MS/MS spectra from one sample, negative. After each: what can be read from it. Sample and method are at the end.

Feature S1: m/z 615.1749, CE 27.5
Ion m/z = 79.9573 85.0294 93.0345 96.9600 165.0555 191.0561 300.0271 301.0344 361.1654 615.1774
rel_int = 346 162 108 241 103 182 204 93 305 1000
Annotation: By mass alone: 93.0345 C6H5O-, 85.0294 C4H5O2-.

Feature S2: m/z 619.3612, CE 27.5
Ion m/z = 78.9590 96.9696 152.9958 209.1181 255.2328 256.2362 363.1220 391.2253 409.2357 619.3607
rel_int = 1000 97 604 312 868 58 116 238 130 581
annotation = [O3P-] [H2O4P-] [C3H6O5P-] [C12H17O3-] [C16H31O2-] - [C15H24O8P-] [C19H36O6P-] [C19H38O7P-] [precursor]
Annotation: A weak lead: PA 28:2;O2, C31H57O10P, [M-H]-. (p = 0.64).

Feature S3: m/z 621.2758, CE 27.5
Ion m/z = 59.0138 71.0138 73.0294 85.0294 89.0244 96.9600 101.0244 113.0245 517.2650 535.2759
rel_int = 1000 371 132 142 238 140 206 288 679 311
annotation = [C2H3O2-] [C3H3O2-] [C3H5O2-] [C4H5O2-] [C3H5O3-] - [C4H5O3-] [C5H5O3-] [C25H41O11-] [C25H43O12- (C3H2O3 lost)]
Annotation: C28H45O15-; most likely C28H46O15 as [M-H]-. No structure assigned. (p = 0.75).

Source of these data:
Organism listed for the study: Camellia sinensis
Acquired on: Q Exactive
Dataset: Reference metabolome of Camellia sinensis, several tissues, redundant spectra removed
